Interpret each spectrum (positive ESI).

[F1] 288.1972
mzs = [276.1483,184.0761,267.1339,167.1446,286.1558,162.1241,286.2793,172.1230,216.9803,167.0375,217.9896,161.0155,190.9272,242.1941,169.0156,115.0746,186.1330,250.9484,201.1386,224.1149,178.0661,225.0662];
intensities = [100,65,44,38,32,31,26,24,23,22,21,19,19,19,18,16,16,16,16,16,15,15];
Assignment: Mass differences fit CH2O2 to 242.1941. It comes off at 3.6 min.

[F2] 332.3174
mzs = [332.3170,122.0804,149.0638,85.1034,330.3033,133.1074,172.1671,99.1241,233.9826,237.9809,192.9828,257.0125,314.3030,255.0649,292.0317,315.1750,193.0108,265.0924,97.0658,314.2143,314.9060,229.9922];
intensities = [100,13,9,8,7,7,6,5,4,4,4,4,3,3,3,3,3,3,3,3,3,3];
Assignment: Ion formula probably C19H42NO3+. It comes off at 3.6 min.

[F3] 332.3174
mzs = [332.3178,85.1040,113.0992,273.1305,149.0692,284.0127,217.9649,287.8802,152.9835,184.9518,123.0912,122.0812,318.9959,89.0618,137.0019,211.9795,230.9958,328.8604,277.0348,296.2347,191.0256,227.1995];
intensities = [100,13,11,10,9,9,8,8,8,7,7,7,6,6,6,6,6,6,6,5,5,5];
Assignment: Ion formula probably C19H42NO3+. This scan alone may not settle the call. It comes off at 3.6 min.

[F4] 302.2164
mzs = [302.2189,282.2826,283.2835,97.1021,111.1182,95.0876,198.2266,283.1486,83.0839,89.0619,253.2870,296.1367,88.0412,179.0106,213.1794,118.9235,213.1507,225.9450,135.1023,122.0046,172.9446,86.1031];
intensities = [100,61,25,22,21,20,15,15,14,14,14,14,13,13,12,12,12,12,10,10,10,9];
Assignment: Ion formula probably C16H32NO2S+. This scan alone may not settle the call. Some main peaks are unassigned, so the spectrum may be mixed. It comes off at 3.6 min.

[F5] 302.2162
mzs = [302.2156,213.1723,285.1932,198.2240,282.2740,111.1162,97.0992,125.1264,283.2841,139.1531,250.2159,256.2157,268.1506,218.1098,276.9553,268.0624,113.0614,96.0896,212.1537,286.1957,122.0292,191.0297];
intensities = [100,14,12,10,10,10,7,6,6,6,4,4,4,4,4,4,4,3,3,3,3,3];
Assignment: Ion formula probably C16H32NO2S+. This scan alone may not settle the call. It comes off at 3.7 min.

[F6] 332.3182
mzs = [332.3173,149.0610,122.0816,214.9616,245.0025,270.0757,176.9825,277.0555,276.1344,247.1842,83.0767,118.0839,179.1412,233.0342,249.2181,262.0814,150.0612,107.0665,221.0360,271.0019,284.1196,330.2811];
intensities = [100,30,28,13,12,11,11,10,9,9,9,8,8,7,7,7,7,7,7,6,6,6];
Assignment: Ion formula probably C19H42NO3+. This scan alone may not settle the call. It comes off at 3.7 min.

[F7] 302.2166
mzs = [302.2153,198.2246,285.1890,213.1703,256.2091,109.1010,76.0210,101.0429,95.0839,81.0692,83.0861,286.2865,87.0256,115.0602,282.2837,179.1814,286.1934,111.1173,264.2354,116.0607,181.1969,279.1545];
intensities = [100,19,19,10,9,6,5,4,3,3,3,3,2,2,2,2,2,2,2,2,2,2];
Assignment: Tentatively 2-dodecyl-1,3-thiazolidine-4-carboxylic acid, CCCCCCCCCCCCC1NC(C(=O)O)CS1 or a related isomer (C16H31NO2S, [M+H]+). (p = 0.51). It comes off at 3.7 min.
Peak assignments: m/z 76.0210 C2H6NS+ | m/z 81.0692 C6H9+ | m/z 83.0861 C6H11+ | m/z 87.0256 C4H7S+ | m/z 101.0429 C5H9S+ | m/z 109.1010 C8H13+ | m/z 111.1173 C8H15+ | m/z 115.0602 C6H11S+ | m/z 179.1814 C13H23+ | m/z 181.1969 C13H25+ | m/z 198.2246 C13H28N+ | m/z 213.1703 C13H25S+ loss of C3H7NO2 | m/z 256.2091 C15H30NS+ loss of CH2O2 | m/z 285.1890 C16H29O2S+ loss of NH3 | m/z 302.2153 C16H32NO2S+ (precursor)
Ranked candidates for C16H31NO2S [M+H]+: 2-dodecyl-1,3-thiazolidine-4-carboxylic acid, CCCCCCCCCCCCC1NC(C(=O)O)CS1 36% | something else 64%

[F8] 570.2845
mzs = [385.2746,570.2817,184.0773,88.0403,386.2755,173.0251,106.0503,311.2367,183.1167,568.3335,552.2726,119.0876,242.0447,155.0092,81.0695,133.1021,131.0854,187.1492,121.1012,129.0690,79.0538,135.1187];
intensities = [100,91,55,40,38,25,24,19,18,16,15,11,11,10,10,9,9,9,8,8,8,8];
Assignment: Composition C28H45NO9P+; not identified further. Likely class: Glycerophospholipids. (p = 1.00). It comes off at 3.7 min.
Peak assignments: m/z 79.0538 C6H7+ | m/z 81.0695 C6H9+ | m/z 88.0403 C3H6NO2+ | m/z 106.0503 C3H8NO3+ | m/z 119.0876 C9H11+ | m/z 121.1012 C9H13+ | m/z 129.0690 C10H9+ | m/z 131.0854 C10H11+ | m/z 133.1021 C10H13+ | m/z 135.1187 C10H15+ | m/z 184.0773 C12H10NO+ | m/z 187.1492 C14H19+ | m/z 552.2726 C28H43NO8P+ loss of H2O | m/z 570.2817 C28H45NO9P+ (precursor)

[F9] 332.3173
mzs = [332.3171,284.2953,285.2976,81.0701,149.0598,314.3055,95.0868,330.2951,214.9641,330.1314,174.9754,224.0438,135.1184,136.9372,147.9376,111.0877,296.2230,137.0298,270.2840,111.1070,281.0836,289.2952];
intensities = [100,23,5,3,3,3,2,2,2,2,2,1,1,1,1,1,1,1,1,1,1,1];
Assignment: Ion formula probably C19H42NO3+. (p = 0.61). It comes off at 3.7 min.
Peak assignments: m/z 81.0701 C6H9+ | m/z 95.0868 C7H11+ | m/z 135.1184 C10H15+ | m/z 284.2953 C18H38NO+ loss of CH4O2 | m/z 314.3055 C19H40NO2+ loss of H2O | m/z 332.3171 C19H42NO3+ (precursor)

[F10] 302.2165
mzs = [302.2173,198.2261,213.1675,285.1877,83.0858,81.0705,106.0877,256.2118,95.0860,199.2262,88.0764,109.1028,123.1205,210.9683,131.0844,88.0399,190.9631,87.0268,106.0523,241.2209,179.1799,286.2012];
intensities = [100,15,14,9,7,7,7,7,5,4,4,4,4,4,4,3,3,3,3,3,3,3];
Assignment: Likely formula C16H31NO2S ([M+H]+, ion C16H32NO2S+). Likely class: Carboxylic acids and derivatives. This scan alone may not settle the call. (p = 0.85). It comes off at 3.7 min.
Peak assignments: m/z 81.0705 C6H9+ | m/z 83.0858 C6H11+ | m/z 87.0268 C4H7S+ | m/z 88.0399 C3H6NO2+ | m/z 88.0764 C4H10NO+ | m/z 95.0860 C7H11+ | m/z 106.0877 C4H12NO2+ | m/z 109.1028 C8H13+ | m/z 131.0844 C10H11+ | m/z 179.1799 C13H23+ | m/z 213.1675 C13H25S+ loss of C3H7NO2 | m/z 256.2118 C15H30NS+ loss of CH2O2 | m/z 285.1877 C16H29O2S+ loss of NH3 | m/z 302.2173 C16H32NO2S+ (precursor)
Ranked candidates for C16H31NO2S [M+H]+: 2-dodecyl-1,3-thiazolidine-4-carboxylic acid, CCCCCCCCCCCCC1NC(C(=O)O)CS1 39% | something else 61%

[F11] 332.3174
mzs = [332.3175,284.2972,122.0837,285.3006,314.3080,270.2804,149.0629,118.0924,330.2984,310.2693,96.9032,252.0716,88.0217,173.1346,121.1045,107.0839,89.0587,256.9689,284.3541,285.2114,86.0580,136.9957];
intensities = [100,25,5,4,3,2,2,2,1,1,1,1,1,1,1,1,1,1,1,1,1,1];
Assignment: Ion formula probably C19H42NO3+. This scan alone may not settle the call. (p = 0.79). It comes off at 3.7 min.
Peak assignments: m/z 122.0837 C4H12NO3+ | m/z 270.2804 C17H36NO+ loss of C2H6O2 | m/z 284.2972 C18H38NO+ loss of CH4O2 | m/z 314.3080 C19H40NO2+ loss of H2O | m/z 332.3175 C19H42NO3+ (precursor)

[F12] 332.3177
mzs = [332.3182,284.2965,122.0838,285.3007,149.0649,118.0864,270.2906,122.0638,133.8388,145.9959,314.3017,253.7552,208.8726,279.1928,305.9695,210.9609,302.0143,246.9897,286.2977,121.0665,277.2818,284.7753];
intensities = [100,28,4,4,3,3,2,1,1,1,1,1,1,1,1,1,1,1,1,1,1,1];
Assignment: Ion formula probably C19H42NO3+. This scan alone may not settle the call. (p = 0.79). It comes off at 3.7 min.
Peak assignments: m/z 118.0864 C5H12NO2+ | m/z 284.2965 C18H38NO+ loss of CH4O2 | m/z 332.3182 C19H42NO3+ (precursor)

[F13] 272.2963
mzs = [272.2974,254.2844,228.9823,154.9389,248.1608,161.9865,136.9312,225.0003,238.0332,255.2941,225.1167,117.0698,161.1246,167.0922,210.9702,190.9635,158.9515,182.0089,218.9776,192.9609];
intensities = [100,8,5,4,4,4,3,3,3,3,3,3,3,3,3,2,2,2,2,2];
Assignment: Ion formula probably C17H38NO+. This scan alone may not settle the call. It comes off at 3.8 min.

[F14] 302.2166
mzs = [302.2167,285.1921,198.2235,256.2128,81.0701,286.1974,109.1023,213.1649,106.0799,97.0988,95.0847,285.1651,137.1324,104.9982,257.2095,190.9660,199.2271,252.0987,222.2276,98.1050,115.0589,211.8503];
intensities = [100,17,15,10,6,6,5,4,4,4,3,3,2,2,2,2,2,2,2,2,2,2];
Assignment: Likely formula C16H31NO2S ([M+H]+, ion C16H32NO2S+). Likely class: Carboxylic acids and derivatives. This scan alone may not settle the call. (p = 0.77). It comes off at 3.8 min.
Peak assignments: m/z 81.0701 C6H9+ | m/z 95.0847 C7H11+ | m/z 109.1023 C8H13+ | m/z 115.0589 C6H11S+ | m/z 137.1324 C10H17+ | m/z 198.2235 C13H28N+ | m/z 256.2128 C15H30NS+ loss of CH2O2 | m/z 285.1921 C16H29O2S+ loss of NH3 | m/z 302.2167 C16H32NO2S+ (precursor)
Ranked candidates for C16H31NO2S [M+H]+: 2-dodecyl-1,3-thiazolidine-4-carboxylic acid, CCCCCCCCCCCCC1NC(C(=O)O)CS1 35% | something else 65%

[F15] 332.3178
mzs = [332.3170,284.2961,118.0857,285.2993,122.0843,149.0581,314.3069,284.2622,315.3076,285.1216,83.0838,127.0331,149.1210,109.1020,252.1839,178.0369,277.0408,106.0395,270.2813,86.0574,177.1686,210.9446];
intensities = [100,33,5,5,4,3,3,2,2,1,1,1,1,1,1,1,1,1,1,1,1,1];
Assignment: Ion formula probably C19H42NO3+. This scan alone may not settle the call. (p = 0.79). It comes off at 3.8 min.
Peak assignments: m/z 118.0857 C5H12NO2+ | m/z 284.2622 C17H34NO2+ loss of C2H8O | m/z 284.2961 C18H38NO+ loss of CH4O2 | m/z 314.3069 C19H40NO2+ loss of H2O | m/z 332.3170 C19H42NO3+ (precursor)

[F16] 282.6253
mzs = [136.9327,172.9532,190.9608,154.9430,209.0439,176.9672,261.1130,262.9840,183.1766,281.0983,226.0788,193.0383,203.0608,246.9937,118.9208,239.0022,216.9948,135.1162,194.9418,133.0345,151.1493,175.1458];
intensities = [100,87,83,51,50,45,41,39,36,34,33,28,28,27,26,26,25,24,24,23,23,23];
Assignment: Likely inorganic or metal-containing ion. This scan alone may not settle the call. (p = 0.69). It comes off at 3.8 min.

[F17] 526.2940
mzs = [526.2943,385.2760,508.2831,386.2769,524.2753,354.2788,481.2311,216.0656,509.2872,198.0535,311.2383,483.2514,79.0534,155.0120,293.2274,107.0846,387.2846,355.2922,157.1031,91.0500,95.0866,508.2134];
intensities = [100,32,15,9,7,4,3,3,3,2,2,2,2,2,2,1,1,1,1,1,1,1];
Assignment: Likely formula C27H44NO7P ([M+H]+, ion C27H45NO7P+). Likely class: Glycerophospholipids. (p = 0.96). It comes off at 3.8 min.
Peak assignments: m/z 79.0534 C6H7+ | m/z 107.0846 C8H11+ | m/z 157.1031 C12H13+ | m/z 198.0535 C5H13NO5P+ | m/z 385.2760 C25H37O3+ | m/z 483.2514 C25H40O7P+ loss of C2H5N | m/z 508.2831 C27H43NO6P+ loss of H2O | m/z 526.2943 C27H45NO7P+ (precursor)

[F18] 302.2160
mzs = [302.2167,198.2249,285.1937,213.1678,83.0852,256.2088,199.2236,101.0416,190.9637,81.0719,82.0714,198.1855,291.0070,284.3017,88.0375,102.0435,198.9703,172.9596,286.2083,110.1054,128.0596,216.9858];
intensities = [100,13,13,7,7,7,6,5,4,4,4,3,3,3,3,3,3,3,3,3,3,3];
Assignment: Ion formula probably C16H32NO2S+. This scan alone may not settle the call. It comes off at 3.8 min.

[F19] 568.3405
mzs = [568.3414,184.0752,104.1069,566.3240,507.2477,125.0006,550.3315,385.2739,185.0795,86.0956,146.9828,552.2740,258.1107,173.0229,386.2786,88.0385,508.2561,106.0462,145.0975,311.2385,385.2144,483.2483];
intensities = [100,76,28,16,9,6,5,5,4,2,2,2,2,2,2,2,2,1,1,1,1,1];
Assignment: Likely the lipid LPC 22:6 (C30H50NO7P, [M+H]+). (p = 0.85). It comes off at 3.8 min.
Peak assignments: m/z 104.1069 C5H14NO+ | m/z 125.0006 C2H6O4P+ | m/z 550.3315 C30H49NO6P+ loss of H2O | m/z 568.3414 C30H51NO7P+ (precursor)

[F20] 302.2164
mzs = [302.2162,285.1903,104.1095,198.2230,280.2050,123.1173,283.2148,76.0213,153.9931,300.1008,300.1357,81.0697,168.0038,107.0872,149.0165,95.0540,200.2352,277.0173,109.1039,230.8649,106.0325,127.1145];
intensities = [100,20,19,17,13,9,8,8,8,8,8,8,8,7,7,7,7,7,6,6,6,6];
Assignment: Ion formula probably C16H32NO2S+. This scan alone may not settle the call. It comes off at 3.8 min.

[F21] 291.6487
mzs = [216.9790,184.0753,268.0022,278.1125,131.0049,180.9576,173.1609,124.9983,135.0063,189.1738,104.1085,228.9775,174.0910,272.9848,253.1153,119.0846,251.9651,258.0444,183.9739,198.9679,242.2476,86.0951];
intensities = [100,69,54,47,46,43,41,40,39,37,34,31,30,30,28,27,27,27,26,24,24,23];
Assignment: Low-mass fragments fit 86.0951 C5H12N+. It comes off at 3.8 min.

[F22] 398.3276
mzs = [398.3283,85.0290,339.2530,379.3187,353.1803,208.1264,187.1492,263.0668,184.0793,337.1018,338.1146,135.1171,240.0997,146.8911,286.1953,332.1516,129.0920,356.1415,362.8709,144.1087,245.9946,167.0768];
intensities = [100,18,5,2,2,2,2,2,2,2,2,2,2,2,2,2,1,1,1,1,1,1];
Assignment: Ion formula probably C23H44NO4+. Likely class: Fatty Acyls. (p = 0.81). It comes off at 3.9 min.
Peak assignments: m/z 85.0290 C4H5O2+ | m/z 129.0920 C7H13O2+ | m/z 135.1171 C10H15+ | m/z 187.1492 C14H19+ | m/z 339.2530 C20H35O4+ loss of C3H9N | m/z 398.3283 C23H44NO4+ (precursor)

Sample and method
Organism or sample type: Mus musculus
Acquired on: Bruker impact HD (Q-TOF)
This injection: material: fetal brain; time: embryonic day 17.5
Study: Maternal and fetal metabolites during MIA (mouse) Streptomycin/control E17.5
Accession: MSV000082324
